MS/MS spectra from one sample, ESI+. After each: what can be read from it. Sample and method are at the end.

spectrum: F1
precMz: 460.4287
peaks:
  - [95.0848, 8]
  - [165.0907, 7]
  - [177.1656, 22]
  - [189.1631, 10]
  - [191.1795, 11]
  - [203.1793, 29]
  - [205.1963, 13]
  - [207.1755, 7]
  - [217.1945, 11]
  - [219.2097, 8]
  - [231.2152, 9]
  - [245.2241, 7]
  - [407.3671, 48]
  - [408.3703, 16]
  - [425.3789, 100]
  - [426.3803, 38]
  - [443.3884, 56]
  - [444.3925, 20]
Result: Not annotated. It comes off at 775 s.

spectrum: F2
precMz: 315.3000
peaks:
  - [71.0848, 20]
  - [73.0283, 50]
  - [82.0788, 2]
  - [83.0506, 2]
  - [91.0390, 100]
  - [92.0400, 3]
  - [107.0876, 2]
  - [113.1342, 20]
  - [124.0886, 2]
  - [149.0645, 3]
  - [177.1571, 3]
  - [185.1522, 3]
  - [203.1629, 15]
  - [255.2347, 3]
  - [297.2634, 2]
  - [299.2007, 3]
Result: Low-mass fragments fit 113.1342 C8H17+, 73.0283 C3H5O2+, 71.0848 C5H11+. It comes off at 780 s.

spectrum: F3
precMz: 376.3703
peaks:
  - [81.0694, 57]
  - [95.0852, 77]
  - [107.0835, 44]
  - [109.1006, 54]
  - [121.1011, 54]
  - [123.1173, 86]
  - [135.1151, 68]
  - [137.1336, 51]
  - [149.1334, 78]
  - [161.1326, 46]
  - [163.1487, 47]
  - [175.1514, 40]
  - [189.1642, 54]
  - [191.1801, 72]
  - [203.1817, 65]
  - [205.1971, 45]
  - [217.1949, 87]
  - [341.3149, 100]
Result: Low-mass fragments fit 137.1336 C10H17+, 123.1173 C9H15+. It comes off at 781 s.

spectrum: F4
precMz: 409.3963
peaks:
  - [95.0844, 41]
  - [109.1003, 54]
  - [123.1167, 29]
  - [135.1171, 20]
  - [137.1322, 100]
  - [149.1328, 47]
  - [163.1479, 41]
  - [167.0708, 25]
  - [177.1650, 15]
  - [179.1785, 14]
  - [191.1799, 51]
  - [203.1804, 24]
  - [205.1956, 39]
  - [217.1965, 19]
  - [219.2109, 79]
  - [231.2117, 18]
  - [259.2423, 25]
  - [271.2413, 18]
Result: Low-mass fragments fit 135.1171 C10H15+. It comes off at 785 s.

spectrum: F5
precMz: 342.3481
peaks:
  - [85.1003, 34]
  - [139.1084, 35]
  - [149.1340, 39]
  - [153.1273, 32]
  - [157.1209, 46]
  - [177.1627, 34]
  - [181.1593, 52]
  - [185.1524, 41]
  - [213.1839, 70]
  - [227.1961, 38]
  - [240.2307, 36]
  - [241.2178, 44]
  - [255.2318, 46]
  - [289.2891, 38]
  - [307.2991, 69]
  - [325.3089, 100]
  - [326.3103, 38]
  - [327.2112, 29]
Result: Low-mass fragments fit 85.1003 C6H13+. It comes off at 786 s.

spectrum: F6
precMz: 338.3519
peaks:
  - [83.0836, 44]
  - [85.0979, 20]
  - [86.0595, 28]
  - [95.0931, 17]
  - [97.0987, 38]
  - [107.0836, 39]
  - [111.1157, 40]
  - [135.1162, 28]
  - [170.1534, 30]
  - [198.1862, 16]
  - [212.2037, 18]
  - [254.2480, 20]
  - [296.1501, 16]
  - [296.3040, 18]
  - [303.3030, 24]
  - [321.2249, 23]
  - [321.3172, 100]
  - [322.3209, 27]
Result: Losses from the precursor: C3H6 to 296.3040. Low-mass fragments fit 111.1157 C8H15+, 86.0595 C4H8NO+, 83.0836 C6H11+. It comes off at 790 s.

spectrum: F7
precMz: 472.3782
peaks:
  - [125.0601, 3]
  - [135.0443, 2]
  - [153.0552, 25, "C8H9O3+"]
  - [154.0582, 3]
  - [155.0702, 3]
  - [171.0656, 100]
  - [172.0694, 9]
  - [173.0767, 3]
  - [189.0762, 3]
  - [283.1906, 19]
  - [284.1946, 3]
  - [395.3157, 10]
  - [396.3149, 2]
Result: The ion is C30H50NO3+. This scan alone may not settle the call. Estimated probability 0.98. It comes off at 793 s.

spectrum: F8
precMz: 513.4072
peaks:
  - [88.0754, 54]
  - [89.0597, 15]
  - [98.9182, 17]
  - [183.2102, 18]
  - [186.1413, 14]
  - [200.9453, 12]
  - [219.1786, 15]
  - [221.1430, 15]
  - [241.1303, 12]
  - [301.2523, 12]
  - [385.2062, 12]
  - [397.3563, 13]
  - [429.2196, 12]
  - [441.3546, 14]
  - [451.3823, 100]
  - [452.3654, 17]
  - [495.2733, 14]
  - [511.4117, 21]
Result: Tentative composition C28H58NaO6+. Another ion of the same compound would help confirm this. Some main peaks are unassigned, so the spectrum may be mixed. It comes off at 795 s.

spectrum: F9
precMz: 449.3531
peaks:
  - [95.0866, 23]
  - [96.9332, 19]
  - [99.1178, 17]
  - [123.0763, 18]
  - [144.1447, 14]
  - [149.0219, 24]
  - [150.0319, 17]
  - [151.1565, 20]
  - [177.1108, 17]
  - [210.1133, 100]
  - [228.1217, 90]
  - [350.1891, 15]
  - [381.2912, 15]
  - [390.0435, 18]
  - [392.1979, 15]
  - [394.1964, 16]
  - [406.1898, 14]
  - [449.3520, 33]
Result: Losses from the precursor: C5H8 to 381.2912. Low-mass fragments fit 99.1178 C7H15+, 95.0866 C7H11+. It comes off at 804 s.

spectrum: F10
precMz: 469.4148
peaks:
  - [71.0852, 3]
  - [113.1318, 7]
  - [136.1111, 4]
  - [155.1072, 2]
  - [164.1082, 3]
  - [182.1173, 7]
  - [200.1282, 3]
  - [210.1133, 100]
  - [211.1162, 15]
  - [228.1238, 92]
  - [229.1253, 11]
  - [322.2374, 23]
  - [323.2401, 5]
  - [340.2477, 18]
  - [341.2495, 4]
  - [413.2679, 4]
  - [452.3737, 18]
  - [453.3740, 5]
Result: Candidate ion formulas, none certain: C31H53N2O+ (score 0.36, explains 58%). Low-mass fragments fit 113.1318 C8H17+. It comes off at 804 s.

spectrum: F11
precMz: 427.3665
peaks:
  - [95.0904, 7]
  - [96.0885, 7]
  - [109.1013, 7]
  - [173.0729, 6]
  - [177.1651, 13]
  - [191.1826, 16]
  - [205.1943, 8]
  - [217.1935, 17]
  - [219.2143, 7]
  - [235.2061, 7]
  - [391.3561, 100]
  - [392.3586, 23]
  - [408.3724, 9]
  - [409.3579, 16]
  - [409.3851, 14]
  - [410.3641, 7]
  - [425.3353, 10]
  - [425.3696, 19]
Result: Losses from the precursor: H2O to 409.3579. It comes off at 807 s.

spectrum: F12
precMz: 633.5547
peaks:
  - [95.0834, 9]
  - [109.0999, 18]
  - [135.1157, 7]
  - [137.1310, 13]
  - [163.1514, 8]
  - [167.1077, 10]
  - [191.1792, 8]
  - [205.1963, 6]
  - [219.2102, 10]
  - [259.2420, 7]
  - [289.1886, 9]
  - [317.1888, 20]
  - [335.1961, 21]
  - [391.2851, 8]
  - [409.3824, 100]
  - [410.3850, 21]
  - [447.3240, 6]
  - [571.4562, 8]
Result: Candidate ion formulas, none certain: C39H73N2O4+ (score 0.09, explains 84%). It comes off at 810 s.

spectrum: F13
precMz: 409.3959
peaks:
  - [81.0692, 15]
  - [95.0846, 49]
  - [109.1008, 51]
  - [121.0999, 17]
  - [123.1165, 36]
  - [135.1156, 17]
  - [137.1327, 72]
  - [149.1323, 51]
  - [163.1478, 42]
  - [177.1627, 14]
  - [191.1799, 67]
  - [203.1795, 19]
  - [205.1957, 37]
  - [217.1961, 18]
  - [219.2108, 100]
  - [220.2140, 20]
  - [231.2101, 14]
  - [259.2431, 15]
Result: Low-mass fragments fit 137.1327 C10H17+. It comes off at 817 s.

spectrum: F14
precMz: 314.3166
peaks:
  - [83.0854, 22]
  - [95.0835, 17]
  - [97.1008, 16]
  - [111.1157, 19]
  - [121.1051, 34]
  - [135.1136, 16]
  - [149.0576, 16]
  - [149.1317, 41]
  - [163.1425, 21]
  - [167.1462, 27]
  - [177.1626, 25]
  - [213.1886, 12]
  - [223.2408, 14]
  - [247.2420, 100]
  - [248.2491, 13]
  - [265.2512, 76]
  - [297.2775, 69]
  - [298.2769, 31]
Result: Low-mass fragments fit 111.1157 C8H15+, 97.1008 C7H13+, 83.0854 C6H11+. It comes off at 839 s.

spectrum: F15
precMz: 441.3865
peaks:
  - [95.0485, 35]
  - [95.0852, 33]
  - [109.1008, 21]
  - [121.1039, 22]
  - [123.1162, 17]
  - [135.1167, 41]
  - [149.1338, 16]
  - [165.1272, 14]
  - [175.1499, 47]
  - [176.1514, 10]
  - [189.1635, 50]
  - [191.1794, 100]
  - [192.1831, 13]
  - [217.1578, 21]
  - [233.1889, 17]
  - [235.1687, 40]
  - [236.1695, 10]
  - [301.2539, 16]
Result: Candidate ion formulas, none certain: C26H53N2OS+ (score 0.58, explains 79%). Top candidate: [M+H]+ of C26H52N2OS. If C26H53N2OS+: fragments: 301.2539 C18H37OS+, 233.1889 C16H25O+, 217.1578 C15H21O+, 189.1635 C14H21+, 175.1499 C10H23S+, 165.1272 C11H17O+, 135.1167 C10H15+, 123.1162 C9H15+, 109.1008 C8H13+, 95.0852 C7H11+, 95.0485 C6H7O+. It comes off at 841 s.

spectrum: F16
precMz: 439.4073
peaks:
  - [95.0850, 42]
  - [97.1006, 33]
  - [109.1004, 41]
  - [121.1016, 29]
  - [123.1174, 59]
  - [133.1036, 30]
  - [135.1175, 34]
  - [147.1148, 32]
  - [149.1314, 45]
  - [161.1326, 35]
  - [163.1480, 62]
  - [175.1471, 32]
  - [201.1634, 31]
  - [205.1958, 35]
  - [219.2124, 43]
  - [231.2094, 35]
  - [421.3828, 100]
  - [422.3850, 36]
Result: Low-mass fragments fit 135.1175 C10H15+, 123.1174 C9H15+, 97.1006 C7H13+. It comes off at 865 s.

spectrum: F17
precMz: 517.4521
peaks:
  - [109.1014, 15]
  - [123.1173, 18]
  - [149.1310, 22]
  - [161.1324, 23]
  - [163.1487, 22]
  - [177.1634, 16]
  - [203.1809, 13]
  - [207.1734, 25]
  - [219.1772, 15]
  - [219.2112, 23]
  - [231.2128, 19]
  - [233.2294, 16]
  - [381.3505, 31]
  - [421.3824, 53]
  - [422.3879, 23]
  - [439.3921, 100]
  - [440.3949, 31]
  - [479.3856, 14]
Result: Low-mass fragments fit 123.1173 C9H15+, 109.1014 C8H13+. It comes off at 866 s.

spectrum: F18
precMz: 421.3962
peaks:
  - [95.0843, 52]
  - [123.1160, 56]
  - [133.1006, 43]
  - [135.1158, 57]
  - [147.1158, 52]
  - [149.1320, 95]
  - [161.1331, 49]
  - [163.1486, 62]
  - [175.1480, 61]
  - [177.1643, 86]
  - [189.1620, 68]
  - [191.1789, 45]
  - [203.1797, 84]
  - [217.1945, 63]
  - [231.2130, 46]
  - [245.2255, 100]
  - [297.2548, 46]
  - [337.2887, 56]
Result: No confident match or formula. It comes off at 867 s.

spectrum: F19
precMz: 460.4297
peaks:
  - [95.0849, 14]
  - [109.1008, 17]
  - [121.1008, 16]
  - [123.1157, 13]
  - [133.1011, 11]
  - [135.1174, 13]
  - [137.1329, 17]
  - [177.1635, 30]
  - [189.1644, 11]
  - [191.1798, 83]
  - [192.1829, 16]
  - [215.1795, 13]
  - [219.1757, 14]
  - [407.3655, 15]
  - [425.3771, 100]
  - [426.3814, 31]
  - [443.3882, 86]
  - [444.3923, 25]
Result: Low-mass fragments fit 137.1329 C10H17+, 135.1174 C10H15+. It comes off at 874 s.

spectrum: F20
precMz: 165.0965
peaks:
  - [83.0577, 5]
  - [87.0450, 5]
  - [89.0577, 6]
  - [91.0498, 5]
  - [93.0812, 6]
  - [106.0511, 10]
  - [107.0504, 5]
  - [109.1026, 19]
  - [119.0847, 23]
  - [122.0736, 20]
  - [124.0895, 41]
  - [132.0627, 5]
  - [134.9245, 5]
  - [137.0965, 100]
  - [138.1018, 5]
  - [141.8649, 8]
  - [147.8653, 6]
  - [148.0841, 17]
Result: Low-mass fragments fit 89.0577 C4H9O2+. It comes off at 879 s.

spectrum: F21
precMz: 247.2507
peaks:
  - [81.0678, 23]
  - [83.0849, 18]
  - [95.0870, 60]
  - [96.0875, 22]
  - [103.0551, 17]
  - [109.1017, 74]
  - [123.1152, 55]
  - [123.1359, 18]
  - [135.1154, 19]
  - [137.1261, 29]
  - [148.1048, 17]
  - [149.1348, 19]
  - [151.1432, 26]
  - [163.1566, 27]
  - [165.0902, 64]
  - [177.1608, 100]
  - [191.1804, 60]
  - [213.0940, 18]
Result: Unknown. It comes off at 884 s.

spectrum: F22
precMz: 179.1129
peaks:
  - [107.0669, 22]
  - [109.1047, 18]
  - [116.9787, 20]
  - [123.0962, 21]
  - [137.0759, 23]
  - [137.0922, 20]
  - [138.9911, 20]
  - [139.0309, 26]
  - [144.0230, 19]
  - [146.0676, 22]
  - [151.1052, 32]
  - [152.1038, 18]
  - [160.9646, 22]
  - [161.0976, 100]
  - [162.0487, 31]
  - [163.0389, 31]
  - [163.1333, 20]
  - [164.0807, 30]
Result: Unassigned. It comes off at 885 s.

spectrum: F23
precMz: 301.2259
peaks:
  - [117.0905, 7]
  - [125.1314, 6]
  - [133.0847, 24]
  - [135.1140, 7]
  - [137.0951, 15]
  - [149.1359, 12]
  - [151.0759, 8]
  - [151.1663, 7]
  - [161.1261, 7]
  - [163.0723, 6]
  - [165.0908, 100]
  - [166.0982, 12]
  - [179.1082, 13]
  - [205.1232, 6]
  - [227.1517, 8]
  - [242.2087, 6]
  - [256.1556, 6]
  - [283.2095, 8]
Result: Low-mass fragments fit 125.1314 C9H17+. It comes off at 885 s.

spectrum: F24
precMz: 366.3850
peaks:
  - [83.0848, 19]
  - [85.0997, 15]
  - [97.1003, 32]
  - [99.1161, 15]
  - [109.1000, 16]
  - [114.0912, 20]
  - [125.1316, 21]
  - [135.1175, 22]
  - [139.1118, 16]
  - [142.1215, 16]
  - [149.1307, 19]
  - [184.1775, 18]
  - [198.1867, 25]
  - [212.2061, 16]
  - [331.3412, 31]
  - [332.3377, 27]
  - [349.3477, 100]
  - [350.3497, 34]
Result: Low-mass fragments fit 135.1175 C10H15+, 125.1316 C9H17+, 99.1161 C7H15+, 97.1003 C7H13+, 85.0997 C6H13+, 83.0848 C6H11+. It comes off at 886 s.

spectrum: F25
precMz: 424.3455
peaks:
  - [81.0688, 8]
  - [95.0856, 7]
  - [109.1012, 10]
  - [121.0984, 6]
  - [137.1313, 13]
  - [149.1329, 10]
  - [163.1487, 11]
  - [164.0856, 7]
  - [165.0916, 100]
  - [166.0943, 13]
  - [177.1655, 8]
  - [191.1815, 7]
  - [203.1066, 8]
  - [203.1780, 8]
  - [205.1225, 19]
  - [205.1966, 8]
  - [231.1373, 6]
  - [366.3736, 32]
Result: Unassigned. It comes off at 887 s.

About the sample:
Organism or sample type: Euphorbia globosa
Mass spectrometer: Maxis II q-TOF
Preparation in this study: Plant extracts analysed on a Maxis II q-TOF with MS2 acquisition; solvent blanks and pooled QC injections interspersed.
Project: Various plant parts
Keywords: Euphorbia, LC-MS
